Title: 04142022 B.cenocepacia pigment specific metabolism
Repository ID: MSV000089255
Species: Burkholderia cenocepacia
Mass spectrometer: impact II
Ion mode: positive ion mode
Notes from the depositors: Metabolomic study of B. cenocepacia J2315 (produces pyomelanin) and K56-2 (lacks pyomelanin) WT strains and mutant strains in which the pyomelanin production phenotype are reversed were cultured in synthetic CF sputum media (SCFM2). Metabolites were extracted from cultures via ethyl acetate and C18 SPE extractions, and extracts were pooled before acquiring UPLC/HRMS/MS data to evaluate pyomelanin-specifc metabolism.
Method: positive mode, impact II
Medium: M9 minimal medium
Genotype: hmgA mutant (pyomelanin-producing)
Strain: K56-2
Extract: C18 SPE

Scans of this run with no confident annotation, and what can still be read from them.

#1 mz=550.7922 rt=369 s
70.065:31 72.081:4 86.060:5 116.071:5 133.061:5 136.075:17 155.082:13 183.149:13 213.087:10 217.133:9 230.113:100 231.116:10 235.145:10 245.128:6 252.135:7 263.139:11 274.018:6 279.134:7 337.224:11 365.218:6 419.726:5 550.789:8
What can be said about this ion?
Small ions: 116.071 C5H10NO2+, 86.060 C4H8NO+, 70.065 C4H8N+. No confident formula. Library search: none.

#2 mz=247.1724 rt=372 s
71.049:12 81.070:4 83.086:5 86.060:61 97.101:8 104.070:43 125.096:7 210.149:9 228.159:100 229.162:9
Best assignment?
Small ions: 97.101 C7H13+. No confident formula. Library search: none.

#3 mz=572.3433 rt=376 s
70.065:65[C4H8N+] 71.068:3 72.081:10[C4H10N+] 98.060:14[C5H8NO+] 120.081:22[C8H10N+] 126.055:15[C6H8NO2+] 167.116:5 169.133:24[C9H17N2O+] 195.112:7[C10H15N2O2+] 197.128:25[C10H17N2O2+] 217.133:35[C13H17N2O+] 218.136:5 245.127:23[C14H17N2O2+] 263.138:5[C14H19N2O3+] 279.170:16[C15H23N2O3+] 280.173:3 294.181:3[C15H24N3O3+] 360.192:6[C19H26N3O4+] 376.223:20[C20H30N3O4+] 377.227:3 473.276:22[C25H37N4O5+] 474.279:6 572.343:100[C30H46N5O6+ (precursor)]
Which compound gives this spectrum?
Tentatively CC(C)CC(NC(=O)C(Cc1ccccc1)NC(=O)C1CCCN1C(=O)C1CCCN1C(=O)C(N)C(C)C)C(=O)O or a related isomer (C30H45N5O6, [M+H]+). Confidence 0.62.
Candidates for C30H45N5O6 [M+H]+, with the chance of each: CC(C)CC(NC(=O)C(Cc1ccccc1)NC(=O)C1CCCN1C(=O)C1CCCN1C(=O)C(N)C(C)C)C(=O)O, p=62%; other, p=38%

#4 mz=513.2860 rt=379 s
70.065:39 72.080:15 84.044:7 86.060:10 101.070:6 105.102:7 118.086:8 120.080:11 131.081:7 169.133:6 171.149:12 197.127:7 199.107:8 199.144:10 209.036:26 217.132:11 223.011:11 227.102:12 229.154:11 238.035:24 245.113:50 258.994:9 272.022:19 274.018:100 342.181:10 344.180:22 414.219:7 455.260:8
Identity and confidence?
Small ions: 118.086 C5H12NO2+, 105.102 C4H13N2O+, 101.070 C4H9N2O+, 86.060 C4H8NO+, 84.044 C4H6NO+, 72.080 C4H10N+, 70.065 C4H8N+. No confident formula. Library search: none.

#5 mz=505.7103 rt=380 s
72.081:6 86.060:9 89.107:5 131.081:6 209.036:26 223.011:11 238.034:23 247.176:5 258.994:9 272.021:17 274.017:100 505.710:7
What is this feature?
Small ions: 86.060 C4H8NO+, 72.081 C4H10N+. No confident formula. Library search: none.

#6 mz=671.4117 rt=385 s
70.065:27[C4H8N+] 72.080:5[C4H10N+] 98.060:7[C5H8NO+] 120.081:26[C8H10N+] 126.055:15[C6H8NO2+] 167.118:6[C9H15N2O+] 171.149:10[C9H19N2O+] 195.113:11[C10H15N2O2+] 199.144:8[C10H19N2O2+] 217.134:33[C13H17N2O+] 218.137:5 245.128:40[C14H17N2O2+] 246.132:5 263.139:5[C14H19N2O3+] 279.171:24[C15H23N2O3+] 342.181:7[C19H24N3O3+] 360.193:12[C19H26N3O4+] 376.224:35[C20H30N3O4+] 377.227:7 473.276:100 474.279:27 475.282:4 671.412:55[C35H55N6O7+ (precursor)]
Best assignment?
Tentatively CC(C)CC(NC(=O)C(Cc1ccccc1)NC(=O)C1CCCN1C(=O)C1CCCN1C(=O)C(NC(=O)C(N)C(C)C)C(C)C)C(=O)O or a related isomer (C35H54N6O7, [M+H]+). Confidence 0.57.
Candidates for C35H54N6O7 [M+H]+, with the chance of each: CC(C)CC(NC(=O)C(Cc1ccccc1)NC(=O)C1CCCN1C(=O)C1CCCN1C(=O)C(NC(=O)C(N)C(C)C)C(C)C)C(=O)O, p=57%; CCC(C)C(NC(=O)C(Cc1ccccc1)NC(=O)C1CCCN1C(=O)C1CCCN1C(=O)C(NC(=O)C(N)C(C)C)C(C)C)C(=O)O (in silico), p=5%; other, p=38%

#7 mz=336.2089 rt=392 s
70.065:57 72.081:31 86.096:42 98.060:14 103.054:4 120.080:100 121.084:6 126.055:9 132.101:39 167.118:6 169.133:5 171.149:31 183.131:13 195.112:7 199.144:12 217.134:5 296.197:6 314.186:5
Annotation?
Ranked ion formulas (unconfirmed): C19H31NO2P+ (68% of fragment height). If right, neutral C19H30NO2P, [M+H]+. If C19H31NO2P+: fragment formulas: 217.134 C11H22O2P+, 167.118 C7H20O2P+. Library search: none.

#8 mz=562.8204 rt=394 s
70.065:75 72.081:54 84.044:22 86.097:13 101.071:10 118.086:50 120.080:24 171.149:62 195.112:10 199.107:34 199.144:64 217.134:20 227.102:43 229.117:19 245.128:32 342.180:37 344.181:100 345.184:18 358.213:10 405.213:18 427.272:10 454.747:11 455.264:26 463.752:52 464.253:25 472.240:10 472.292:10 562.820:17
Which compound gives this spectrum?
Small ions: 118.086 C5H12NO2+, 101.071 C4H9N2O+, 86.097 C5H12N+, 84.044 C4H6NO+, 72.081 C4H10N+, 70.065 C4H8N+. No confident formula. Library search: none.

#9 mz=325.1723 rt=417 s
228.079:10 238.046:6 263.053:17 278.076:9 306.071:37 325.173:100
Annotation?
The ion is C14H26N2NaO5+. Another ion of the same compound would help confirm this.

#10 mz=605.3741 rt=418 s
114.055:21[C5H8NO2+] 127.111:5[C8H15O+] 131.081:26 159.076:27[C6H11N2O3+] 177.087:34[C6H13N2O4+] 303.191:100[C14H27N2O5+] 304.194:15
Which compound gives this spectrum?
Best ion formula, uncertain: C28H53N4O10+. Confidence 0.73.

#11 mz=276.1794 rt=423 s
69.033:7[C4H5O+] 71.049:14[C4H7O+] 84.044:6[C4H6NO+] 86.060:16[C4H8NO+] 87.044:5[C4H7O2+] 101.060:11[C5H9O2+] 102.055:23[C4H8NO2+] 104.070:16[C4H10NO2+] 109.101:6[C8H13+] 112.039:31[C5H6NO2+] 114.055:5[C5H8NO2+] 115.038:8[C5H7O3+] 116.070:6[C5H10NO2+] 127.111:20[C8H15O+] 130.050:52[C5H8NO3+] 131.053:5 131.081:4 132.065:14[C5H10NO3+] 134.081:16[C5H12NO3+] 148.060:24[C5H10NO4+] 150.076:100[C5H12NO4+] 151.078:5 258.168:6[C13H24NO4+] 274.165:19 276.180:19[C13H26NO5+ (precursor)]
What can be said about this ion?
Best ion formula, uncertain: C13H26NO5+. Confidence 0.82.

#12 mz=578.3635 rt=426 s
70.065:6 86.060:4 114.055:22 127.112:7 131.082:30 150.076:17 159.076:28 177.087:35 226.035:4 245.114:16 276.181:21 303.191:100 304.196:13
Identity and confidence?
Small ions: 114.055 C5H8NO2+, 70.065 C4H8N+. No confident formula. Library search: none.

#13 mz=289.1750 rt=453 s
86.060:27[C4H8NO+] 101.071:11[C4H9N2O+] 112.039:30[C5H6NO2+] 127.111:14[C8H15O+] 130.050:100[C5H8NO3+] 131.053:5 145.060:10[C5H9N2O3+] 163.071:30[C5H11N2O4+]
Identity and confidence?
Ion C13H25N2O5+, likely [M+H]+ of C13H24N2O5; structure open. Confidence 0.86.

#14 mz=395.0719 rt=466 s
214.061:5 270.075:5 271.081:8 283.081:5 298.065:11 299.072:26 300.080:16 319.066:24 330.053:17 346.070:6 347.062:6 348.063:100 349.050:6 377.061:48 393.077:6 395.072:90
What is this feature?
Precursor loses H2O to 377.061. No confident formula. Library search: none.

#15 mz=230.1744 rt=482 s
71.049:18[C4H7O+] 86.060:65[C4H8NO+] 87.062:4 104.070:36[C4H10NO2+] 109.101:4[C8H13+] 127.111:9[C8H15O+] 156.138:3[C9H18NO+] 212.164:3[C12H22NO2+] 230.174:100[C12H24NO3+ (precursor)]
Best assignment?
Tentatively Gly-C10:0, CCCCCCCCCC(=O)NCC(=O)O or a related isomer (C12H23NO3, [M+H]+). Class: Carboxylic acids and derivatives. Confidence 0.68.
Candidates for C12H23NO3 [M+H]+, with the chance of each: GABA-C8:0, CCCCCCCC(=O)NCCCC(=O)O, p=23%; Gly-C10:0, CCCCCCCCCC(=O)NCC(=O)O, p=4%; other, p=73%

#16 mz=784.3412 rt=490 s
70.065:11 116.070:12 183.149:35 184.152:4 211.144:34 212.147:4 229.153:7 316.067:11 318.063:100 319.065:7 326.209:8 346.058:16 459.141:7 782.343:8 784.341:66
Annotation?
Small ions: 116.070 C5H10NO2+, 70.065 C4H8N+. No confident formula. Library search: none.

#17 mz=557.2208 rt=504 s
195.062:28[C8H12NaO4+] 213.073:13[C8H14NaO5+] 266.993:5 281.100:37 282.103:5 299.110:13[C12H20NaO7+] 367.135:15[C16H24NaO8+] 385.145:6[C16H26NaO9+] 557.220:100[C24H38NaO13+ (precursor)]
What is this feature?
[M+Na]+ of C24H38O13, probably CC(O)CC(=O)OC(C)CC(=O)OC(C)CC(=O)OC(C)CC(=O)OC(C)CC(=O)OC(C)CC(=O)O. Confidence 0.78.
Candidates for C24H38O13 [M+Na]+, with the chance of each: CC(O)CC(=O)OC(C)CC(=O)OC(C)CC(=O)OC(C)CC(=O)OC(C)CC(=O)OC(C)CC(=O)O, p=78%; other, p=22%

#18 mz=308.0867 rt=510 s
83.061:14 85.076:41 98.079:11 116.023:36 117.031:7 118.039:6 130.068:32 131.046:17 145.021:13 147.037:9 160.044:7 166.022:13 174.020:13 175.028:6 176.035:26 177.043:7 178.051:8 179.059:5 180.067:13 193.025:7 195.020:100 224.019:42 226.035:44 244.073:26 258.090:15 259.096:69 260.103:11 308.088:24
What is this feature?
Precursor loses CH2O2 + H2O to 244.073. Small ions: 85.076 C4H9N2+, 83.061 C4H7N2+. Ranked ion formulas (unconfirmed): C13H14N3O6+ (80% of fragment height). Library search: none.

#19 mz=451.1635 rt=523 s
82.989:8[H4O3P+] 83.049:33[C5H7O+] 101.060:6[C5H9O2+] 117.010:30 135.020:12[C4H8O3P+] 147.021:22[C5H8O3P+] 147.116:11[C11H15+] 165.032:28[C5H10O4P+] 175.015:100[C6H8O4P+] 176.019:6 181.026:17[C5H10O5P+] 227.048:12 231.079:13 275.068:16 313.121:6[C15H22O5P+] 321.029:5[C11H15O7P2+] 331.131:33 332.134:6 377.092:6[C15H23O7P2+] 387.193:13 395.102:15[C15H25O8P2+] 433.155:8[C19H31O7P2+] 451.164:98[C19H33O8P2+ (precursor)]
Annotation?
Best ion formula, uncertain: C19H33O8P2+. Confidence 0.61.
